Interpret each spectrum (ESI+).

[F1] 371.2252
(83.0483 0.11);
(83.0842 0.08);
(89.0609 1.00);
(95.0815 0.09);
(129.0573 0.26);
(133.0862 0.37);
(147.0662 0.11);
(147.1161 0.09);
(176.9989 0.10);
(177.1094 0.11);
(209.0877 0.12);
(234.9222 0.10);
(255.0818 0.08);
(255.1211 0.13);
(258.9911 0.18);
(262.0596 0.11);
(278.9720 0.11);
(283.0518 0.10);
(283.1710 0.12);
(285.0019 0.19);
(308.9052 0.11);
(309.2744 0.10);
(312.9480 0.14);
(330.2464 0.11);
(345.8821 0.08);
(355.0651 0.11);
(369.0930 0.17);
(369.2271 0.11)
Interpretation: Composition C16H35O9+; not identified further. A better scan would help confirm this. Some main peaks are unassigned, so the spectrum may be mixed. Eluted at 126 s.

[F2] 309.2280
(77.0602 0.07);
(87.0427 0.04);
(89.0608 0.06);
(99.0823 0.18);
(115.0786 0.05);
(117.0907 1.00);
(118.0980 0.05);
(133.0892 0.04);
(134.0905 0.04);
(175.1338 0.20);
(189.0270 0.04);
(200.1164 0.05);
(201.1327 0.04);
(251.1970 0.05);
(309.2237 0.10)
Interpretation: [M+H]+ of C15H32O6; a weak lead is PPG (5), CC(O)COC(C)COC(C)COC(C)COC(C)CO or something close to it. Eluted at 172 s.
Possible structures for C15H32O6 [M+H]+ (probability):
- PPG (5), CC(O)COC(C)COC(C)COC(C)COC(C)CO: 0.43
- other: 0.57
Peak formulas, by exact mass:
- 309.2237 = C15H33O6+ (precursor)
- 175.1338 = C9H19O3+
- 117.0907 = C6H13O2+
- 89.0608 = C4H9O2+
- 77.0602 = C3H9O2+

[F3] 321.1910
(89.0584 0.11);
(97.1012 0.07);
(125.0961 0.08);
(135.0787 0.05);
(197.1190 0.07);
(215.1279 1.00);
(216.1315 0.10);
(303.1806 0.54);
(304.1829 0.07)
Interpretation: Candidate ion formulas, none certain: C15H29O7+ (44% of fragment height); C16H25N4O3+ (62% of fragment height). The first would be C15H28O7 as [M+H]+. Under C15H29O7+: main product ions: 303.1806 C15H27O6+, 215.1279 C11H19O4+, 125.0961 C8H13O+, 97.1012 C7H13+. Mass differences fit H2O to 303.1806. Eluted at 176 s.

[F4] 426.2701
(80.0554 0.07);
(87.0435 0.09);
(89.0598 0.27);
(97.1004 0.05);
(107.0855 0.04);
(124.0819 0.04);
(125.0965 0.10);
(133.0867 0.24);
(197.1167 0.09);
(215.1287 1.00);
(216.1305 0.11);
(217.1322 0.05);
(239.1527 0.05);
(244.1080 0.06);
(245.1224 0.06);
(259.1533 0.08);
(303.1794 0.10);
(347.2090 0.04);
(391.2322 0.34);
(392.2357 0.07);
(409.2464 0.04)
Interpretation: Likely formula C19H36O9 ([M+NH4]+, ion C19H40NO9+). Eluted at 179 s.
Possible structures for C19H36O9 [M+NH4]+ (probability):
- O=C(O)CCCCCCCC(=O)OCCOCCOCCOCCOCCO (in silico): 0.16
- other: 0.84
Peak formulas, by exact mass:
- 391.2322 = C19H35O8+ loss of H2O + NH3
- 215.1287 = C11H19O4+
- 197.1167 = C11H17O3+
- 133.0867 = C6H13O3+
- 125.0965 = C8H13O+
- 107.0855 = C8H11+
- 97.1004 = C7H13+
- 89.0598 = C4H9O2+
- 87.0435 = C4H7O2+

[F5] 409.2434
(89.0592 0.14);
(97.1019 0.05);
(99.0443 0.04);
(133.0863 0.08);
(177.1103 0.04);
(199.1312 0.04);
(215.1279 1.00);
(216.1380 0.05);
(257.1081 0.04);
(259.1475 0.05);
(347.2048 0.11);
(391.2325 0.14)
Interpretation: Likely formula C19H36O9 ([M+H]+, ion C19H37O9+). A better scan would help confirm this. Eluted at 180 s.
Possible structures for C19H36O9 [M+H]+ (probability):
- O=C(O)CCCCCCCC(=O)OCCOCCOCCOCCOCCO (in silico): 0.16
- other: 0.84
Peak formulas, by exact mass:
- 391.2325 = C19H35O8+ loss of H2O
- 347.2048 = C17H31O7+ loss of C2H6O2
- 215.1279 = C11H19O4+
- 133.0863 = C6H13O3+
- 99.0443 = C5H7O2+
- 97.1019 = C7H13+
- 89.0592 = C4H9O2+

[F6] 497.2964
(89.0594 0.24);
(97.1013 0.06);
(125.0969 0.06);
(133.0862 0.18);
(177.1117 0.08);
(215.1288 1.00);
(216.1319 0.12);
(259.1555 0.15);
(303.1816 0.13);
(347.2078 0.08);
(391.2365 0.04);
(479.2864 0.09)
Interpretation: Likely formula C23H44O11 ([M+H]+, ion C23H45O11+). Eluted at 181 s.
Possible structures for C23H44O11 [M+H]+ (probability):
- O=C(CCCCCCCC(=O)OCCOCCOCCOCCO)OCCOCCOCCO (in silico): 0.08
- O=C(O)CCCCCCCC(=O)OCCOCCOCCOCCOCCOCCOCCO (in silico): 0.05
- other: 0.87
Peak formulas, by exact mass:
- 479.2864 = C23H43O10+ loss of H2O
- 347.2078 = C17H31O7+
- 303.1816 = C15H27O6+
- 259.1555 = C13H23O5+
- 215.1288 = C11H19O4+
- 177.1117 = C8H17O4+
- 133.0862 = C6H13O3+
- 125.0969 = C8H13O+
- 97.1013 = C7H13+
- 89.0594 = C4H9O2+

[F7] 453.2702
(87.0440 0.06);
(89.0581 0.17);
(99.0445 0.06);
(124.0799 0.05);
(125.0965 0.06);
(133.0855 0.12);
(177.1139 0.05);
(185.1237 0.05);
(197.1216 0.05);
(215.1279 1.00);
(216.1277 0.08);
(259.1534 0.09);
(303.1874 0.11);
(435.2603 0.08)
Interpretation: Likely formula C21H40O10 ([M+H]+, ion C21H41O10+). Eluted at 181 s.
Possible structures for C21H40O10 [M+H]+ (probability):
- O=C(CCCCCCCC(=O)OCCOCCOCCO)OCCOCCOCCO (in silico): 0.09
- O=C(CCCCCCCC(=O)OCCOCCOCCOCCO)OCCOCCO (in silico): 0.07
- other: 0.84
Peak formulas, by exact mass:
- 435.2603 = C21H39O9+ loss of H2O
- 259.1534 = C13H23O5+
- 215.1279 = C11H19O4+
- 133.0855 = C6H13O3+
- 125.0965 = C8H13O+
- 99.0445 = C5H7O2+
- 87.0440 = C4H7O2+

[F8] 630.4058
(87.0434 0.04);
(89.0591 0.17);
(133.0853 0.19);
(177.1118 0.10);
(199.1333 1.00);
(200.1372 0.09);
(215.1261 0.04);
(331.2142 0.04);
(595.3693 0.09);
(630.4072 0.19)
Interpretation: Tentative composition C29H60NO13+. Eluted at 195 s.
Peak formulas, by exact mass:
- 630.4072 = C29H60NO13+ (precursor)
- 595.3693 = C29H55O12+ loss of H2O + NH3
- 199.1333 = C11H19O3+
- 177.1118 = C8H17O4+
- 133.0853 = C6H13O3+
- 89.0591 = C4H9O2+
- 87.0434 = C4H7O2+

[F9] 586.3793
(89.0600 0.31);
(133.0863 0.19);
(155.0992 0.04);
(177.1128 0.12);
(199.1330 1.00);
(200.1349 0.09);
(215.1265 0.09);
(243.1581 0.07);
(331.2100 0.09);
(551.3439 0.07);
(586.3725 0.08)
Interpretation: Tentative composition C27H56NO12+. The call may need more than this one scan. Eluted at 195 s.
Peak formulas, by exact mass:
- 551.3439 = C27H51O11+ loss of H2O + NH3
- 243.1581 = C13H23O4+
- 215.1265 = C11H19O4+
- 199.1330 = C11H19O3+
- 177.1128 = C8H17O4+
- 133.0863 = C6H13O3+
- 89.0600 = C4H9O2+

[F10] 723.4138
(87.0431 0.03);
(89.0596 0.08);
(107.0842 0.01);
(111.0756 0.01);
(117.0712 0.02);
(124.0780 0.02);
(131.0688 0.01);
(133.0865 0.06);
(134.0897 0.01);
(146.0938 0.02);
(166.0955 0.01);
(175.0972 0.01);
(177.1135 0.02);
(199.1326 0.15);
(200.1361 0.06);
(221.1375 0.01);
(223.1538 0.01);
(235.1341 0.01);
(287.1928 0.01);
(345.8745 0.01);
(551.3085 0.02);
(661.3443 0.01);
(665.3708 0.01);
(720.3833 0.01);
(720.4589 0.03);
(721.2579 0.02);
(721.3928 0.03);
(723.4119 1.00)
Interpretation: Tentative composition C35H63O15+. Eluted at 198 s.
Peak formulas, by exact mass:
- 723.4119 = C35H63O15+ (precursor)
- 665.3708 = C32H57O14+ loss of C3H6O
- 661.3443 = C32H53O14+ loss of C3H10O
- 551.3085 = C26H47O12+
- 235.1341 = C14H19O3+
- 223.1538 = C10H23O5+
- 221.1375 = C10H21O5+
- 199.1326 = C11H19O3+
- 175.0972 = C8H15O4+
- 133.0865 = C6H13O3+
- 89.0596 = C4H9O2+
- 87.0431 = C4H7O2+

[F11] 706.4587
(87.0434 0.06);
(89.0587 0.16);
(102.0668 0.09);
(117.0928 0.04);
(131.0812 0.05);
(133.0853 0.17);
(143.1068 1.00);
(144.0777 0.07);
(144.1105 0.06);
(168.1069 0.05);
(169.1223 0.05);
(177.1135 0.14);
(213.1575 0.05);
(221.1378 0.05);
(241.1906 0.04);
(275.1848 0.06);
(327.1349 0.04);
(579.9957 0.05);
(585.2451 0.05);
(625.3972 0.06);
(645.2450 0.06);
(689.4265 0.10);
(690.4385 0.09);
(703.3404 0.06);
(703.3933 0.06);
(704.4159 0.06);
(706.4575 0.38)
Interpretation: Tentative composition C32H68NO15+. Eluted at 208 s.
Peak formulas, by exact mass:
- 706.4575 = C32H68NO15+ (precursor)
- 275.1848 = C14H27O5+
- 221.1378 = C10H21O5+
- 169.1223 = C10H17O2+
- 143.1068 = C8H15O2+
- 133.0853 = C6H13O3+
- 89.0587 = C4H9O2+
- 87.0434 = C4H7O2+

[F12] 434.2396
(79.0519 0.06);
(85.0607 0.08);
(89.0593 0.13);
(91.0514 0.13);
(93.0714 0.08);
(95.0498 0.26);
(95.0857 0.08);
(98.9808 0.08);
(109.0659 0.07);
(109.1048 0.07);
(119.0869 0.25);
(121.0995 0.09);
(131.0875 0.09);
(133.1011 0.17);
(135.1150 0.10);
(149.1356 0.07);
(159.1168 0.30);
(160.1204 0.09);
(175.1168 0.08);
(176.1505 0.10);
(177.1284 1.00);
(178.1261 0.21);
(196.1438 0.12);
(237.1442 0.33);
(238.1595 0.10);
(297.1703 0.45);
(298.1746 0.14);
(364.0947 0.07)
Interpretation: Likely formula C20H32O9 ([M+NH4]+, ion C20H36NO9+). A better scan would help confirm this. Eluted at 214 s.
Peak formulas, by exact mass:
- 297.1703 = C16H25O5+
- 238.1595 = C17H20N+
- 177.1284 = C12H17O+
- 159.1168 = C12H15+
- 133.1011 = C10H13+
- 109.0659 = C7H9O+
- 95.0857 = C7H11+
- 95.0498 = C6H7O+
- 89.0593 = C4H9O2+

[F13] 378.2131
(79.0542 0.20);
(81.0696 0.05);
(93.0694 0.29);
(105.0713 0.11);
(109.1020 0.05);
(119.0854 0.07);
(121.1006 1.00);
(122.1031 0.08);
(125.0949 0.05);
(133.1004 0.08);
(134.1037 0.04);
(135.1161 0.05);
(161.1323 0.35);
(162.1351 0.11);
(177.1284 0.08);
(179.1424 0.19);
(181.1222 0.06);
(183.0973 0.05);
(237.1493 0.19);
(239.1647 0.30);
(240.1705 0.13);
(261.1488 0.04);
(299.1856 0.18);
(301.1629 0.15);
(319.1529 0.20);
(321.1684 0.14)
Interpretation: Likely formula C17H28O8 ([M+NH4]+, ion C17H32NO8+). Eluted at 217 s.
Possible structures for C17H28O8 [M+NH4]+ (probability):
- 4,6,8-triacetyloxynonan-2-yl acetate, CC(=O)OC(C)CC(CC(CC(C)OC(C)=O)OC(C)=O)OC(C)=O: 0.21
- [5-acetyloxy-3,3-bis(2-acetyloxyethyl)pentyl] acetate, CC(=O)OCCC(CCOC(C)=O)(CCOC(C)=O)CCOC(C)=O: 0.14
- [(2R,3R,4R,5S)-3,4,5-triacetyloxynonan-2-yl] acetate, CCCCC(OC(C)=O)C(OC(C)=O)C(OC(C)=O)C(C)OC(C)=O: 0.06
- other: 0.59
Peak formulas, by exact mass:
- 301.1629 = C15H25O6+ loss of C2H7NO2
- 299.1856 = C16H27O5+ loss of CH5NO3
- 261.1488 = C16H21O3+
- 239.1647 = C14H23O3+
- 237.1493 = C14H21O3+
- 181.1222 = C11H17O2+
- 179.1424 = C12H19O+
- 177.1284 = C12H17O+
- 161.1323 = C12H17+
- 135.1161 = C10H15+
- 133.1004 = C10H13+
- 121.1006 = C9H13+
- 119.0854 = C9H11+
- 109.1020 = C8H13+
- 93.0694 = C7H9+
- 81.0696 = C6H9+
- 79.0542 = C6H7+

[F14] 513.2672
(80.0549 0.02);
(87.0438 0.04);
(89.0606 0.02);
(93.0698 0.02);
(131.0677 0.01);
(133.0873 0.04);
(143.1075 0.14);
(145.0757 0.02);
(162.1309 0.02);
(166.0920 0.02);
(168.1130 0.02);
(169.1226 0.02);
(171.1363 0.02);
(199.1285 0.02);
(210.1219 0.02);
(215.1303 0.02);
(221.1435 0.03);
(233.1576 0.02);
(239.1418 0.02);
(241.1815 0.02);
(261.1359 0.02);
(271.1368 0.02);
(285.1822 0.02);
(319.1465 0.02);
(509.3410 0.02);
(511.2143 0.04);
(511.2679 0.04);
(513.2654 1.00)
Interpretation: By mass alone: 145.0757 C9H9N2+, 143.1075 C8H15O2+, 93.0698 C7H9+, 89.0606 C4H9O2+, 87.0438 C4H7O2+. Eluted at 221 s.

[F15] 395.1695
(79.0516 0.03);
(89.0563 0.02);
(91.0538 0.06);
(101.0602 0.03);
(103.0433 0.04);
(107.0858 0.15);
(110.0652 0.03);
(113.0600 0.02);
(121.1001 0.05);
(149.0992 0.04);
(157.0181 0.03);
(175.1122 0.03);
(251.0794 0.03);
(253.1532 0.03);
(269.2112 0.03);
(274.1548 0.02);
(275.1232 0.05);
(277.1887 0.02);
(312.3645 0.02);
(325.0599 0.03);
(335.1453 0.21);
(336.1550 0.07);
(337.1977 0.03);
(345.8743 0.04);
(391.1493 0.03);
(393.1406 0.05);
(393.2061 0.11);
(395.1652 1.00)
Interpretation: By mass alone: 107.0858 C8H11+, 101.0602 C5H9O2+, 91.0538 C7H7+. Eluted at 244 s.

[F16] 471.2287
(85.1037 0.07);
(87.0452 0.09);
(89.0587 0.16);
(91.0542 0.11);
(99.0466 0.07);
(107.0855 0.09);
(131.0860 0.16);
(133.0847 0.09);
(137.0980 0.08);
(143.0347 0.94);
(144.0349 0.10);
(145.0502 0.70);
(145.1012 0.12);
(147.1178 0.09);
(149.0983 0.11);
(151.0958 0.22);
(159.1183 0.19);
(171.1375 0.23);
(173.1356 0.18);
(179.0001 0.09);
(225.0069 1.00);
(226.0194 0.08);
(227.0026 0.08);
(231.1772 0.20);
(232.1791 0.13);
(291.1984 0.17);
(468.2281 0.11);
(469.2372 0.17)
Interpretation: By mass alone: 147.1178 C11H15+, 145.1012 C11H13+, 131.0860 C10H11+, 107.0855 C8H11+, 91.0542 C7H7+, 89.0587 C4H9O2+, 87.0452 C4H7O2+. Eluted at 251 s.

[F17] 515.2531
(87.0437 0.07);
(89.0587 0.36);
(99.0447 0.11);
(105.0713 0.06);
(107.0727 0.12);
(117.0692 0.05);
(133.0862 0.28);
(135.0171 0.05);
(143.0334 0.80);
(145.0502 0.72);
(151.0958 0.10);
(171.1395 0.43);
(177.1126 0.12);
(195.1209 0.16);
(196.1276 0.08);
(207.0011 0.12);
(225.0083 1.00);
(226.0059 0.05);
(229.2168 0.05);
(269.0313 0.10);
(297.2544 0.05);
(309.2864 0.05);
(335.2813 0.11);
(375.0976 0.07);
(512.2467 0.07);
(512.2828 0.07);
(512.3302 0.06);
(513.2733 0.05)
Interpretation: Likely formula C22H42O11S ([M+H]+, ion C22H43O11S+). Likely class: Fatty Acyls. Eluted at 252 s.
Possible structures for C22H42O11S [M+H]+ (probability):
- CCCCCCCCCCOCCOCCOCCOCCOC(=O)CC(C(=O)O)S(=O)(=O)O (in silico): 0.11
- CCCCCCCCCCOCCOCCOCCOCCOC(=O)C(CC(=O)O)S(=O)(=O)O (in silico): 0.05
- other: 0.84
Peak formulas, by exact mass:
- 375.0976 = C12H23O11S+
- 335.2813 = C18H39O5+
- 269.0313 = C8H13O8S+
- 229.2168 = C14H29O2+
- 195.1209 = C12H19S+
- 177.1126 = C8H17O4+
- 151.0958 = C6H15O4+
- 145.0502 = C6H9O4+
- 143.0334 = C6H7O4+
- 133.0862 = C6H13O3+
- 117.0692 = C9H9+
- 99.0447 = C5H7O2+
- 89.0587 = C4H9O2+
- 87.0437 = C4H7O2+

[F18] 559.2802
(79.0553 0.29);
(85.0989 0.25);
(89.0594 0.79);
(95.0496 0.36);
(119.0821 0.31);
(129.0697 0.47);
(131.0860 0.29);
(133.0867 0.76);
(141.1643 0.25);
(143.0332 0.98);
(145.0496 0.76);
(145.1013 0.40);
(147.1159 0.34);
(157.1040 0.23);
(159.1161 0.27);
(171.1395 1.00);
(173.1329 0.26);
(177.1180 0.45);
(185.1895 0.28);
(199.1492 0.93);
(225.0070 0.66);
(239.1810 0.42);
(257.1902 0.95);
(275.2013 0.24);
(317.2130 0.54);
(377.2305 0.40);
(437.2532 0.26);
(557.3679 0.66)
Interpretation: By mass alone: 173.1329 C13H17+, 159.1161 C12H15+, 145.1013 C11H13+, 141.1643 C10H21+, 133.0867 C6H13O3+, 131.0860 C10H11+, 129.0697 C10H9+, 95.0496 C6H7O+, 89.0594 C4H9O2+, 79.0553 C6H7+. Eluted at 258 s.

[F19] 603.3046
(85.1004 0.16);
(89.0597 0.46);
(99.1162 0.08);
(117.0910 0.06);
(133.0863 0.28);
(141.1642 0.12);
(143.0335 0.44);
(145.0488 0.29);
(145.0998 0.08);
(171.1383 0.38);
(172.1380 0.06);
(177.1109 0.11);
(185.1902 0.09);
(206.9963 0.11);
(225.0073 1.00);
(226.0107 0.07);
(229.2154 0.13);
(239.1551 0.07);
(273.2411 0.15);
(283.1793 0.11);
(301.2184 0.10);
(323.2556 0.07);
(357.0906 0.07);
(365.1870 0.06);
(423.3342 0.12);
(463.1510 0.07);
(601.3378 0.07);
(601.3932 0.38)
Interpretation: By mass alone: 141.1642 C10H21+, 133.0863 C6H13O3+, 99.1162 C7H15+, 89.0597 C4H9O2+, 85.1004 C6H13+. Eluted at 259 s.

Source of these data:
MS platform: maXis
Sample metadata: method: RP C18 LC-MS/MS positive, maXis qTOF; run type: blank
Project: AMG 500 antibiotics 09222016
Accession: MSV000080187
